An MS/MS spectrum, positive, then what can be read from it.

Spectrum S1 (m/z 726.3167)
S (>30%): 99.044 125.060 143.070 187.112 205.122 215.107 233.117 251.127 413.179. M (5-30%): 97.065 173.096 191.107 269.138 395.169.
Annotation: Ion formula probably C31H52NO18+. Another ion of the same compound would help confirm this. Elutes at 4.6 min.
Peaks:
- m/z 269.138 C14H21O5+
- m/z 251.127 C14H19O4+
- m/z 233.117 C14H17O3+
- m/z 215.107 C14H15O2+
- m/z 205.122 C13H17O2+
- m/z 191.107 C12H15O2+
- m/z 187.112 C13H15O+
- m/z 173.096 C12H13O+
- m/z 143.070 C7H11O3+
- m/z 125.060 C7H9O2+
- m/z 99.044 C5H7O2+
- m/z 97.065 C6H9O+

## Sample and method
Sample origin: Iris sibirica
Mass spectrometer: Orbitrap Fusion
Setting: botanical garden, adult live plants
Material: leaf
Study: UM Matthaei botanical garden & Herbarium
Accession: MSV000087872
